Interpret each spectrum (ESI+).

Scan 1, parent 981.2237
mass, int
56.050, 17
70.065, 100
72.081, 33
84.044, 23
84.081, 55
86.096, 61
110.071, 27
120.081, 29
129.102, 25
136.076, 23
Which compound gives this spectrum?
By mass alone: 136.076 C8H10NO+, 129.102 C6H13N2O+, 120.081 C8H10N+, 110.071 C5H8N3+, 86.096 C5H12N+, 84.081 C5H10N+, 84.044 C4H6NO+, 72.081 C4H10N+, 70.065 C4H8N+, 56.050 C3H6N+. Possible markers: 136.076 (tyrosine immonium), 120.081 (phenylalanine immonium), 110.071 (histidine immonium). Observed at 322 s.

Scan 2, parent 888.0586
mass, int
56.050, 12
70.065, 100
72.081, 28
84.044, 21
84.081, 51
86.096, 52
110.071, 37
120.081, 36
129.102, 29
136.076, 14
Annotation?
By mass alone: 136.076 C8H10NO+, 129.102 C6H13N2O+, 120.081 C8H10N+, 110.071 C5H8N3+, 86.096 C5H12N+, 84.081 C5H10N+, 84.044 C4H6NO+, 72.081 C4H10N+, 70.065 C4H8N+, 56.050 C3H6N+. Possible markers: 120.081 (phenylalanine immonium), 110.071 (histidine immonium), 86.096 (leucine or isoleucine immonium). Observed at 322 s.

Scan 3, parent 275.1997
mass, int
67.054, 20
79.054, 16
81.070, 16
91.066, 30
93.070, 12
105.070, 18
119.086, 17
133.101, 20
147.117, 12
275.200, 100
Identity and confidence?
Ion formula C18H27O2+; adduct and structure open. Observed at 322 s.
Peak formulas, by exact mass: 275.200 = C18H27O2+ precursor | 147.117 = C11H15+ loss of C7H12O2 | 133.101 = C10H13+ loss of C8H14O2 | 119.086 = C9H11+ loss of C9H16O2 | 105.070 = C8H9+ loss of C10H18O2 | 93.070 = C7H9+ loss of C11H18O2 | 81.070 = C6H9+ loss of C12H18O2 | 79.054 = C6H7+ loss of C12H20O2 | 67.054 = C5H7+

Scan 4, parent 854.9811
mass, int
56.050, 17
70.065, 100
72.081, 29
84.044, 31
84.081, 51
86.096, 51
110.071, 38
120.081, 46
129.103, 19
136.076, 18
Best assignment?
By mass alone: 136.076 C8H10NO+, 129.103 C6H13N2O+, 120.081 C8H10N+, 110.071 C5H8N3+, 86.096 C5H12N+, 84.081 C5H10N+, 84.044 C4H6NO+, 72.081 C4H10N+, 70.065 C4H8N+, 56.050 C3H6N+. Possible markers: 136.076 (tyrosine immonium), 120.081 (phenylalanine immonium), 110.071 (histidine immonium). Observed at 322 s.

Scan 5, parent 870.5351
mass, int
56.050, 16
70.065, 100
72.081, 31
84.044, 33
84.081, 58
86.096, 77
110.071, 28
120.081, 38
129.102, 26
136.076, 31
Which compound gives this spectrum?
By mass alone: 136.076 C8H10NO+, 129.102 C6H13N2O+, 120.081 C8H10N+, 110.071 C5H8N3+, 86.096 C5H12N+, 84.081 C5H10N+, 84.044 C4H6NO+, 72.081 C4H10N+, 70.065 C4H8N+, 56.050 C3H6N+. Possible markers: 136.076 (tyrosine immonium), 120.081 (phenylalanine immonium), 110.071 (histidine immonium). Observed at 323 s.

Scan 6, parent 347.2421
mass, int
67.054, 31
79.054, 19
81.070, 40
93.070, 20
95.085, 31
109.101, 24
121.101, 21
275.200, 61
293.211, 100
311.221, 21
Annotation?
C18H35O6+; most likely C18H34O6 as [M+H]+. No structure assigned. Likely class: Fatty Acyls. Observed at 323 s.
Peak formulas, by exact mass: 311.221 = C18H31O4+ loss of 2 H2O | 293.211 = C18H29O3+ loss of 3 H2O | 275.200 = C18H27O2+ loss of H8O4 | 121.101 = C9H13+ | 109.101 = C8H13+ | 95.085 = C7H11+ | 93.070 = C7H9+ | 81.070 = C6H9+ | 79.054 = C6H7+ | 67.054 = C5H7+
Chance of each structure for C18H34O6 [M+H]+: Phloionic acid, O=C(O)CCCCCCCC(O)C(O)CCCCCCCC(=O)O (0.30) | not listed (0.70)

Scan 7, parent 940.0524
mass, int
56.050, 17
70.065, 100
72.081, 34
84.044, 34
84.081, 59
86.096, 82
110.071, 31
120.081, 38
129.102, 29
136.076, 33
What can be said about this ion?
By mass alone: 136.076 C8H10NO+, 129.102 C6H13N2O+, 120.081 C8H10N+, 110.071 C5H8N3+, 86.096 C5H12N+, 84.081 C5H10N+, 84.044 C4H6NO+, 72.081 C4H10N+, 70.065 C4H8N+, 56.050 C3H6N+. Possible markers: 136.076 (tyrosine immonium), 120.081 (phenylalanine immonium), 110.071 (histidine immonium). Observed at 325 s.

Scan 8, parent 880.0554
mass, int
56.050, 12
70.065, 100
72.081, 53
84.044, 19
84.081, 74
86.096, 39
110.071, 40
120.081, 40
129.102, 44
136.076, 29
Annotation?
By mass alone: 136.076 C8H10NO+, 129.102 C6H13N2O+, 120.081 C8H10N+, 110.071 C5H8N3+, 86.096 C5H12N+, 84.081 C5H10N+, 84.044 C4H6NO+, 72.081 C4H10N+, 70.065 C4H8N+, 56.050 C3H6N+. Possible markers: 136.076 (tyrosine immonium), 120.081 (phenylalanine immonium), 110.071 (histidine immonium). Observed at 325 s.

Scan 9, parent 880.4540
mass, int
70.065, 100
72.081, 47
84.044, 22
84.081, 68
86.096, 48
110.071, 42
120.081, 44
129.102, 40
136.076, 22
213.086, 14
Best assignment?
By mass alone: 136.076 C8H10NO+, 129.102 C6H13N2O+, 120.081 C8H10N+, 110.071 C5H8N3+, 86.096 C5H12N+, 84.081 C5H10N+, 84.044 C4H6NO+, 72.081 C4H10N+, 70.065 C4H8N+. Possible markers: 136.076 (tyrosine immonium), 120.081 (phenylalanine immonium), 110.071 (histidine immonium). Observed at 326 s.

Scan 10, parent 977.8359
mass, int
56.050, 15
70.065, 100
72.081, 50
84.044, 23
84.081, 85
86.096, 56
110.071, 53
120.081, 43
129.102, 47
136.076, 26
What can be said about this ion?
By mass alone: 136.076 C8H10NO+, 129.102 C6H13N2O+, 120.081 C8H10N+, 110.071 C5H8N3+, 86.096 C5H12N+, 84.081 C5H10N+, 84.044 C4H6NO+, 72.081 C4H10N+, 70.065 C4H8N+, 56.050 C3H6N+. Possible markers: 136.076 (tyrosine immonium), 120.081 (phenylalanine immonium), 110.071 (histidine immonium). Observed at 326 s.

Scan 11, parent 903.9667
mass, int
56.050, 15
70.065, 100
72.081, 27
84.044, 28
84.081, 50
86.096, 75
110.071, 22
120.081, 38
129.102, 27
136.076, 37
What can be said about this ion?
By mass alone: 136.076 C8H10NO+, 129.102 C6H13N2O+, 120.081 C8H10N+, 110.071 C5H8N3+, 86.096 C5H12N+, 84.081 C5H10N+, 84.044 C4H6NO+, 72.081 C4H10N+, 70.065 C4H8N+, 56.050 C3H6N+. Possible markers: 136.076 (tyrosine immonium), 120.081 (phenylalanine immonium), 110.071 (histidine immonium). Observed at 326 s.

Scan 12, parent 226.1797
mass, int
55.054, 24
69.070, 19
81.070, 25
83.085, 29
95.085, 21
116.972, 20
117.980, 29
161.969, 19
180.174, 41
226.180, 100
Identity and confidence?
Best ion formula, uncertain: C13H24NO2+. Observed at 327 s.
Peak formulas, by exact mass: 226.180 = C13H24NO2+ precursor | 180.174 = C12H22N+ loss of CH2O2 | 95.085 = C7H11+ loss of C6H13NO2 | 83.085 = C6H11+ loss of C7H13NO2 | 81.070 = C6H9+ loss of C7H15NO2 | 69.070 = C5H9+ loss of C8H15NO2 | 55.054 = C4H7+ loss of C9H17NO2
Chance of each structure for C13H25NO3 [M+H-H2O]+: 13-amino-13-oxotridecanoic acid, NC(=O)CCCCCCCCCCCC(=O)O (in silico) (0.11) | not listed (0.89)

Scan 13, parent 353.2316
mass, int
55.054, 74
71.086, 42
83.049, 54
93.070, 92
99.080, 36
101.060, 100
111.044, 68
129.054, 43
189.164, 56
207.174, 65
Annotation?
[M+H]+ of C20H32O5; a weak lead is PGI2, CCCCCC(O)C=CC1C(O)CC2OC(=CCCCC(=O)O)CC21 or something close to it. Observed at 327 s.
Peak formulas, by exact mass: 207.174 = C14H23O+ loss of C6H10O4 | 189.164 = C14H21+ loss of C6H12O5 | 129.054 = C6H9O3+ | 111.044 = C6H7O2+ | 101.060 = C5H9O2+ | 99.080 = C6H11O+ | 93.070 = C7H9+ | 83.049 = C5H7O+ | 71.086 = C5H11+ | 55.054 = C4H7+
Chance of each structure: 6-keto-PGF1a, CCCCCC(O)C=CC1C(O)CC(O)C1CC(=O)CCCCC(=O)O as [M+H-H2O]+ (0.30) | PGI2, CCCCCC(O)C=CC1C(O)CC2OC(=CCCCC(=O)O)CC21 as [M+H]+ (0.19) | not listed (0.51)

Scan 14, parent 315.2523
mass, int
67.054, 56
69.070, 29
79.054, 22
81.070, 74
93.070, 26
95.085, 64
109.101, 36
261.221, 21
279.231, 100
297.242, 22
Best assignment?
Tentatively the lipid FA 18:1;O2 (C18H34O4, [M+H]+). Observed at 328 s.
Peak formulas, by exact mass: 297.242 = C18H33O3+ loss of H2O | 279.231 = C18H31O2+ loss of 2 H2O | 261.221 = C18H29O+ loss of 3 H2O | 109.101 = C8H13+ | 95.085 = C7H11+ | 93.070 = C7H9+ | 81.070 = C6H9+ | 79.054 = C6H7+ | 69.070 = C5H9+ | 67.054 = C5H7+

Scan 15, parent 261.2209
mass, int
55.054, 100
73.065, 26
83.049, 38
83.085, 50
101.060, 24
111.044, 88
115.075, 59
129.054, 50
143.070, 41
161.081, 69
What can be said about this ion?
Best ion formula, uncertain: C18H29O+. Some main peaks are unassigned, so the spectrum may be mixed. Observed at 329 s.

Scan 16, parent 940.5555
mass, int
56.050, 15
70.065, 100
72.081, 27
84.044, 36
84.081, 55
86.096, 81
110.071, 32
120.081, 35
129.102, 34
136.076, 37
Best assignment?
By mass alone: 136.076 C8H10NO+, 129.102 C6H13N2O+, 120.081 C8H10N+, 110.071 C5H8N3+, 86.096 C5H12N+, 84.081 C5H10N+, 84.044 C4H6NO+, 72.081 C4H10N+, 70.065 C4H8N+, 56.050 C3H6N+. Possible markers: 136.076 (tyrosine immonium), 120.081 (phenylalanine immonium), 110.071 (histidine immonium). Observed at 330 s.

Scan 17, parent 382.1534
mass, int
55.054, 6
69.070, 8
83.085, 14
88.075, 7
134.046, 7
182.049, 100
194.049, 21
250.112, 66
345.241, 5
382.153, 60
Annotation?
Likely CSc1nc(NCC=C(C)C)c2ncn(C3OC(CO)C(O)C3O)c2n1 (C16H23N5O4S, [M+H]+). Observed at 330 s.
Peak formulas, by exact mass: 382.153 = C16H24N5O4S+ precursor | 250.112 = C11H16N5S+ from *n1cnc2c(NCC=C(C)C)nc(SC)nc21 | 182.049 = C6H8N5S+ | 134.046 = C5H4N5+ | 88.075 = C4H10NO+ | 83.085 = C6H11+ | 69.070 = C5H9+ from *CC=C(C)C | 55.054 = C4H7+ from *C=C(C)C
Chance of each structure for C16H23N5O4S [M+H]+: CSc1nc(NCC=C(C)C)c2ncn(C3OC(CO)C(O)C3O)c2n1 (0.77) | not listed (0.23)

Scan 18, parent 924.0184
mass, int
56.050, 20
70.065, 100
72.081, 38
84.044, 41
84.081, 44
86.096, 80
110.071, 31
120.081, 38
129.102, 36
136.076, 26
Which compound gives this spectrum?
By mass alone: 136.076 C8H10NO+, 129.102 C6H13N2O+, 120.081 C8H10N+, 110.071 C5H8N3+, 86.096 C5H12N+, 84.081 C5H10N+, 84.044 C4H6NO+, 72.081 C4H10N+, 70.065 C4H8N+, 56.050 C3H6N+. Possible markers: 136.076 (tyrosine immonium), 120.081 (phenylalanine immonium), 110.071 (histidine immonium). Observed at 330 s.

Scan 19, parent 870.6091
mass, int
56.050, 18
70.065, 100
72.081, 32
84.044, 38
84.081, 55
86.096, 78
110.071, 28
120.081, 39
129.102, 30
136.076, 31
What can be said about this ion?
By mass alone: 136.076 C8H10NO+, 129.102 C6H13N2O+, 120.081 C8H10N+, 110.071 C5H8N3+, 86.096 C5H12N+, 84.081 C5H10N+, 84.044 C4H6NO+, 72.081 C4H10N+, 70.065 C4H8N+, 56.050 C3H6N+. Possible markers: 136.076 (tyrosine immonium), 120.081 (phenylalanine immonium), 110.071 (histidine immonium). Observed at 330 s.

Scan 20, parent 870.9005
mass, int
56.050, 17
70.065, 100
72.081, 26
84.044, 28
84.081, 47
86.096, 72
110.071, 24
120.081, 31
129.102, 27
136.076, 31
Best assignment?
By mass alone: 136.076 C8H10NO+, 129.102 C6H13N2O+, 120.081 C8H10N+, 110.071 C5H8N3+, 86.096 C5H12N+, 84.081 C5H10N+, 84.044 C4H6NO+, 72.081 C4H10N+, 70.065 C4H8N+, 56.050 C3H6N+. Possible markers: 136.076 (tyrosine immonium), 120.081 (phenylalanine immonium), 110.071 (histidine immonium). Observed at 330 s.

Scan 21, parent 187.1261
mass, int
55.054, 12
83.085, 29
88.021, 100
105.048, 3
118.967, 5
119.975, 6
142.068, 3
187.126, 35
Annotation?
Likely 3-cyclohexyl-1,1-dimethylthiourea, CN(C)C(=S)NC1CCCCC1 (C9H18N2S, [M+H]+). Likely class: Thioureas. Observed at 332 s.
Peak formulas, by exact mass: 187.126 = C9H19N2S+ precursor | 88.021 = C3H6NS+ loss of C6H13N | 83.085 = C6H11+ from *C1CCCCC1 | 55.054 = C4H7+ loss of C5H12N2S
Chance of each structure for C9H18N2S [M+H]+: 3-cyclohexyl-1,1-dimethylthiourea, CN(C)C(=S)NC1CCCCC1 (0.73) | not listed (0.27)

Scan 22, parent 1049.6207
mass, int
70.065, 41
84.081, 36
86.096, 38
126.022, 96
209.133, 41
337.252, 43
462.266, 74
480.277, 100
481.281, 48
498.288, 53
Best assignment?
By mass alone: 86.096 C5H12N+, 84.081 C5H10N+, 70.065 C4H8N+. Possible markers: 86.096 (leucine or isoleucine immonium), 84.081 (lysine or pipecolate immonium), 70.065 (proline immonium). Observed at 333 s.

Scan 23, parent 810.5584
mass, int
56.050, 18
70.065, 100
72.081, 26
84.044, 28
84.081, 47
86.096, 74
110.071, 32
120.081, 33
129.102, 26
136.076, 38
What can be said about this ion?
By mass alone: 136.076 C8H10NO+, 129.102 C6H13N2O+, 120.081 C8H10N+, 110.071 C5H8N3+, 86.096 C5H12N+, 84.081 C5H10N+, 84.044 C4H6NO+, 72.081 C4H10N+, 70.065 C4H8N+, 56.050 C3H6N+. Possible markers: 136.076 (tyrosine immonium), 120.081 (phenylalanine immonium), 110.071 (histidine immonium). Observed at 333 s.

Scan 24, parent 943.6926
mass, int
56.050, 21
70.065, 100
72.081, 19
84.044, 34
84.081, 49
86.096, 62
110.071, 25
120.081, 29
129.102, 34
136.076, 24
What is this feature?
By mass alone: 136.076 C8H10NO+, 129.102 C6H13N2O+, 120.081 C8H10N+, 110.071 C5H8N3+, 86.096 C5H12N+, 84.081 C5H10N+, 84.044 C4H6NO+, 72.081 C4H10N+, 70.065 C4H8N+, 56.050 C3H6N+. Possible markers: 136.076 (tyrosine immonium), 120.081 (phenylalanine immonium), 110.071 (histidine immonium). Observed at 333 s.

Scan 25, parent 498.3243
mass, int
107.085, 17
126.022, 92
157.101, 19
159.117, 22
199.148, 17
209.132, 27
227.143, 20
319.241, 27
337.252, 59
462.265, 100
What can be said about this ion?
Best ion formula, uncertain: C27H48NO5S+. Observed at 334 s.
Peak formulas, by exact mass: 337.252 = C24H33O+ loss of C3H15NO4S | 319.241 = C24H31+ loss of C3H17NO5S | 227.143 = C16H19O+ | 209.132 = C16H17+ | 199.148 = C15H19+ | 159.117 = C12H15+ | 157.101 = C12H13+ | 126.022 = C2H8NO3S+ | 107.085 = C8H11+
Chance of each structure for C27H47NO5S [M+H]+: CC(CCC(=O)NCCS(=O)(=O)O)C1CCC2C3CC(C)C4CC(O)CCC4(C)C3CCC12C (0.05) | CC1CCC2(C)C(C1)CC(O)C1C2CCC2(C)C(C(C)CCC(=O)NCCS(=O)(=O)O)CCC12 (0.04) | COC1CCC2(C)C(CCC3C2CCC2(C)C(C(C)CCC(=O)NCCS(=O)(=O)O)CCC32)C1 (in silico) (0.04) | CC1CC2CC(O)CCC2(C)C2CCC3(C)C(C(C)CCC(=O)NCCS(=O)(=O)O)CCC3C12 (in silico) (0.04) | CC(CCC(=O)NCCS(=O)(=O)O)C1CCC2C1(C)CCC1C3(C)CCCCC3CC(O)C12C (0.04) | not listed (0.79)

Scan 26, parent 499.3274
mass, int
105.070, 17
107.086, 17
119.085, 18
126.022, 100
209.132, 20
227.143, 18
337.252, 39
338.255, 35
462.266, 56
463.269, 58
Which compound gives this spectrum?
C27H48NO5S+; most likely C27H47NO5S as [M+H]+. No structure assigned. What was isolated is the M+1 isotope of that ion. Observed at 334 s.

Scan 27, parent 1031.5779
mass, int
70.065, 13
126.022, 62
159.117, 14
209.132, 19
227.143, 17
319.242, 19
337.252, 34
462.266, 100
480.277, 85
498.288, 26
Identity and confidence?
By mass alone: 159.117 C12H15+, 70.065 C4H8N+. Observed at 334 s.

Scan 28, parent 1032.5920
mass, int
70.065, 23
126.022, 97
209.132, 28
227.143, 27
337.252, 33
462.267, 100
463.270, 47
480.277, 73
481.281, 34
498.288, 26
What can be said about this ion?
Ion formula C52H91N2O14S2+; adduct and structure open. What was isolated is the M+1 isotope of that ion. Observed at 334 s.

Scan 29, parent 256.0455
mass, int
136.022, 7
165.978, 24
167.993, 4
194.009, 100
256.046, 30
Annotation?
Likely 2-[2-(1,3-benzothiazol-2-ylsulfanyl)ethoxy]ethanol, OCCOCCSc1nc2ccccc2s1 (C11H13NO2S2, [M+H]+). Observed at 335 s.
Peak formulas, by exact mass: 256.046 = C11H14NO2S2+ precursor | 194.009 = C9H8NS2+ from *CCSc1nc2ccccc2s1 | 167.993 = C7H6NS2+ from *Sc1nc2ccccc2s1 | 165.978 = C7H4NS2+ from *Sc1nc2ccccc2s1 | 136.022 = C7H6NS+ from *c1nc2ccccc2s1
Chance of each structure for C11H13NO2S2 [M+H]+: 2-[2-(1,3-benzothiazol-2-ylsulfanyl)ethoxy]ethanol, OCCOCCSc1nc2ccccc2s1 (0.79) | not listed (0.21)

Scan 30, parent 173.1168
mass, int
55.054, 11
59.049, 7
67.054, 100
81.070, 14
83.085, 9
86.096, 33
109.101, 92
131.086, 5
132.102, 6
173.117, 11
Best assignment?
Neutral losses: CH2O2 + H2O to 109.101. By mass alone: 132.102 C6H14NO2+, 109.101 C8H13+, 83.085 C6H11+, 81.070 C6H9+, 67.054 C5H7+, 59.049 C3H7O+, 55.054 C4H7+. Observed at 337 s.

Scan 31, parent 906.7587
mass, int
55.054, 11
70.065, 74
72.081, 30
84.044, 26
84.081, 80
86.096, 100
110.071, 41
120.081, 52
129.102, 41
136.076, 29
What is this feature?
By mass alone: 136.076 C8H10NO+, 129.102 C6H13N2O+, 120.081 C8H10N+, 110.071 C5H8N3+, 86.096 C5H12N+, 84.081 C5H10N+, 84.044 C4H6NO+, 72.081 C4H10N+, 70.065 C4H8N+, 55.054 C4H7+. Possible markers: 136.076 (tyrosine immonium), 120.081 (phenylalanine immonium), 110.071 (histidine immonium). Observed at 338 s.

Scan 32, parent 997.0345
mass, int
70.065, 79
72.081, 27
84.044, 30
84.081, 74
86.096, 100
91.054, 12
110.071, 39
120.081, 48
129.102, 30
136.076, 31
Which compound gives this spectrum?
By mass alone: 136.076 C8H10NO+, 129.102 C6H13N2O+, 120.081 C8H10N+, 110.071 C5H8N3+, 91.054 C7H7+, 86.096 C5H12N+, 84.081 C5H10N+, 84.044 C4H6NO+, 72.081 C4H10N+, 70.065 C4H8N+. Possible markers: 136.076 (tyrosine immonium), 120.081 (phenylalanine immonium), 110.071 (histidine immonium). Observed at 341 s.

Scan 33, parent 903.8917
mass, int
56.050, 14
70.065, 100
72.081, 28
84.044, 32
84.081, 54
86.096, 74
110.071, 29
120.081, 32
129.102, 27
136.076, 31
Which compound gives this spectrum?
By mass alone: 136.076 C8H10NO+, 129.102 C6H13N2O+, 120.081 C8H10N+, 110.071 C5H8N3+, 86.096 C5H12N+, 84.081 C5H10N+, 84.044 C4H6NO+, 72.081 C4H10N+, 70.065 C4H8N+, 56.050 C3H6N+. Possible markers: 136.076 (tyrosine immonium), 120.081 (phenylalanine immonium), 110.071 (histidine immonium). Observed at 341 s.

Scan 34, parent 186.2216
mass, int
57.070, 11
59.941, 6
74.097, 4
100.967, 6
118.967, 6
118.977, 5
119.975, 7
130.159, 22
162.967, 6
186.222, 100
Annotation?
Ion formula C12H28N+; adduct and structure open. Observed at 341 s.

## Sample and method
Species: Mus musculus
Instrument: Q Exactive
Extract: 70% methanol
Material: ileum
Study: BAAT knockout mouse metabolome
Accession: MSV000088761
